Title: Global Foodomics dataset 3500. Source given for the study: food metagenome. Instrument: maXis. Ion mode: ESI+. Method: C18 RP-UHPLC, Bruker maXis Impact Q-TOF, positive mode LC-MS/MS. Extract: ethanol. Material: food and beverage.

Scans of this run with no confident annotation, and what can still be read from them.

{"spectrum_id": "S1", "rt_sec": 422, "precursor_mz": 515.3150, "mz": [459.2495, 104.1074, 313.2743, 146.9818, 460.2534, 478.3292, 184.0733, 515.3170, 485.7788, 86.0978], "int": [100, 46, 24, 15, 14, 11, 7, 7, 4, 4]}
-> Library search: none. No formula scored well. Mass differences fit C4H8 to 459.2495. Fragments with one fitting formula: 104.1074 C5H14NO+.

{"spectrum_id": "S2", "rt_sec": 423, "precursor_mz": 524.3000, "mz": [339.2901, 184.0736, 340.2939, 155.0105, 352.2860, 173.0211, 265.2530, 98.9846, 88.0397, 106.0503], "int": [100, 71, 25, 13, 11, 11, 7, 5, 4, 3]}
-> A weak lead: LPS 18:1, C24H46NO9P, [M+H]+. Confidence 0.65.
Fragment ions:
  88.0397: C3H6NO2+
  98.9846: H4O4P+
  155.0105: C3H8O5P+
  173.0211: C3H10O6P+
  184.0736: C5H15NO4P+
  265.2530: C18H33O+
  339.2901: C21H39O3+
  352.2860: C21H38NO3+

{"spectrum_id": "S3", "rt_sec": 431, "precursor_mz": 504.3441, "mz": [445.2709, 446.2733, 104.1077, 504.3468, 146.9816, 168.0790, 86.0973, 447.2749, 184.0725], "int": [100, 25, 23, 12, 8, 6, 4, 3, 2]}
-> A weak lead: LPC O-16:0, C24H52NO6P, [M+Na]+. Confidence 0.62.
Fragment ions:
  104.1077: C5H14NO+
  146.9816: C2H5NaO4P+
  445.2709: C21H43NaO6P+
  504.3468: precursor

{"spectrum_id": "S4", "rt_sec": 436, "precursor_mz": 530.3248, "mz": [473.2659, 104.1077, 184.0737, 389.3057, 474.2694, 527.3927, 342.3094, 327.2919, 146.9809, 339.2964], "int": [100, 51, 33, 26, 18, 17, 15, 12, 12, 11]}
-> The ion is C27H49NO7P+. Likely class: Glycerophospholipids. A better scan would help confirm this. Confidence 0.96.
Fragment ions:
  104.1077: C5H14NO+
  184.0737: C5H15NO4P+
  327.2919: C23H37N+•
  389.3057: C25H41O3+
  473.2659: C24H42O7P+

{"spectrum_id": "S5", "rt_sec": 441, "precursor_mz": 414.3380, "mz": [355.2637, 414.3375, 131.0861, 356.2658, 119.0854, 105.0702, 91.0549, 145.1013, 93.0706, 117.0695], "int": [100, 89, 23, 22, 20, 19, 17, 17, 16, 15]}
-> Likely the lipid FA 22:6 ester of choline (C27H44NO2, [M]+). Confidence 0.72.
Fragment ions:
  91.0549: C7H7+
  93.0706: C7H9+
  105.0702: C8H9+
  117.0695: C9H9+
  119.0854: C9H11+
  131.0861: C10H11+
  145.1013: C11H13+
  355.2637: C24H35O2+
  414.3375: precursor

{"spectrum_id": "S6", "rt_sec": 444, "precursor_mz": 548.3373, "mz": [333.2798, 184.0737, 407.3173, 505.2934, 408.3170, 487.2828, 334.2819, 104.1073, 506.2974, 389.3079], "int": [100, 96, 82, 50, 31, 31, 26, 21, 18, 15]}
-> Tentative composition C27H51NO8P+. Confidence 0.86.
Fragment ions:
  104.1073: C5H14NO+
  184.0737: C5H15NO4P+
  333.2798: C22H37O2+
  389.3079: C25H41O3+
  407.3173: C25H43O4+
  487.2828: C25H44O7P+
  505.2934: C25H46O8P+

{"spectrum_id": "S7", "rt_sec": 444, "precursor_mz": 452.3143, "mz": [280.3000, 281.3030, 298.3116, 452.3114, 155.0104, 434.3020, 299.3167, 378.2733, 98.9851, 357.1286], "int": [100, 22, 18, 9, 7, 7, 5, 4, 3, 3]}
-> A weak lead: LPE O-17:1, C22H46NO6P, [M+H]+. Confidence 0.63.
Fragment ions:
  155.0104: C3H8O5P+
  280.3000: C19H38N+
  298.3116: C19H40NO+
  434.3020: C22H45NO5P+
  452.3114: precursor

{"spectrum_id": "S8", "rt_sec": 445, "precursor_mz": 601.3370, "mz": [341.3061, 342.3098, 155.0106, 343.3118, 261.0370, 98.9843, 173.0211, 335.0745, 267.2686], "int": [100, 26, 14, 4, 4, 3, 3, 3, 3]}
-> Likely the lipid LPI 18:0 (C27H53O12P, [M+H]+). Confidence 0.78.
Fragment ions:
  155.0106: C3H8O5P+
  341.3061: C21H41O3+

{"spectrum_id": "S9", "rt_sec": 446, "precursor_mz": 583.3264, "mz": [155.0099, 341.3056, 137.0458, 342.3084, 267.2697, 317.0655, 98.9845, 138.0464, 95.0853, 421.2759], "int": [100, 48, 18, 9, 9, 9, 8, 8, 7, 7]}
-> Likely the lipid LPI 18:0 (C27H53O12P, [M+H-H2O]+). Confidence 0.77.
Fragment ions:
  95.0853: C7H11+
  98.9845: H4O4P+
  155.0099: C3H8O5P+
  267.2697: C18H35O+
  341.3056: C21H41O3+

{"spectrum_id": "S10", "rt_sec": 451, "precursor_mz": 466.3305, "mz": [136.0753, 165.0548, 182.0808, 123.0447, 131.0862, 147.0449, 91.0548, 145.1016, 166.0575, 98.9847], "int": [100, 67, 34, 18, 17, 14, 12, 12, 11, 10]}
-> Ion C23H49NO6P+, likely [M+H]+ of C23H48NO6P; structure open. A better scan would help confirm this. Confidence 0.79.
Fragment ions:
  91.0548: C7H7+
  98.9847: H4O4P+
  123.0447: C7H7O2+
  131.0862: C10H11+
  136.0753: C8H10NO+
  145.1016: C11H13+
  147.0449: C9H7O2+
  165.0548: C9H9O3+
  182.0808: C9H12NO3+
Possible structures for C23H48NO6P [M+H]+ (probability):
  CCCCCCCCC=CCCCCCCCCNCCOP(=O)(O)OCC(O)CO (in silico), p=7%
  other, p=93%

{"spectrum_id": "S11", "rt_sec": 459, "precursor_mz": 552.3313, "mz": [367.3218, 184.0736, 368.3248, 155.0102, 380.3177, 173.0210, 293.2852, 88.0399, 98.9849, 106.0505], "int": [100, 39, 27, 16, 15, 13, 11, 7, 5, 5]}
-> A weak lead: LPS 20:1, C26H50NO9P, [M+H]+. Confidence 0.55.
Fragment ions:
  88.0399: C3H6NO2+
  98.9849: H4O4P+
  106.0505: C3H8NO3+
  155.0102: C3H8O5P+
  173.0210: C3H10O6P+
  184.0736: C5H15NO4P+
  293.2852: C20H37O+
  367.3218: C23H43O3+
  380.3177: C23H42NO3+

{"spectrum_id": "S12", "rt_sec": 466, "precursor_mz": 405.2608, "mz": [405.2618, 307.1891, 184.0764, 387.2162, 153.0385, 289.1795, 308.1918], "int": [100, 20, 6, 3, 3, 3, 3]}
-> Tentative composition C22H38NaO5+. A better scan would help confirm this. Confidence 0.66.
Fragment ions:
  289.1795: C16H26NaO3+
  405.2618: precursor

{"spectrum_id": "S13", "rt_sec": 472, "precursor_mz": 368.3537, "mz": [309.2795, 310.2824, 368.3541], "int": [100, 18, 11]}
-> Ion C23H46NO2+, likely [M]+ of C23H46NO2; structure open. Confidence 0.83.
Fragment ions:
  309.2795: C20H37O2+
  368.3541: precursor

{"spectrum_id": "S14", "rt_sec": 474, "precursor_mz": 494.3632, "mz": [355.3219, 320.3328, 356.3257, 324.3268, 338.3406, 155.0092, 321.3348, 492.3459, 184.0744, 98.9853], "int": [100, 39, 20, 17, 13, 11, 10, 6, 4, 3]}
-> Likely the lipid LPE O-20:1 (C25H52NO6P, [M+H]+). A better scan would help confirm this. Confidence 0.72.
Fragment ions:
  184.0744: C5H15NO4P+
  320.3328: C22H42N+
  324.3268: C21H42NO+
  338.3406: C22H44NO+
  355.3219: C22H43O3+

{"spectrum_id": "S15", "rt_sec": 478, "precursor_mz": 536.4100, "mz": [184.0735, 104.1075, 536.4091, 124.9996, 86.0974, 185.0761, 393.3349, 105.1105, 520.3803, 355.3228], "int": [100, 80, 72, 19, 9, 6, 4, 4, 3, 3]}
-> A weak lead: LPC O-20:1, C28H58NO6P, [M+H]+. Confidence 0.56.
Fragment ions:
  86.0974: C5H12N+
  104.1075: C5H14NO+
  124.9996: C2H6O4P+
  184.0735: C5H15NO4P+
  393.3349: C25H45O3+
  536.4091: precursor
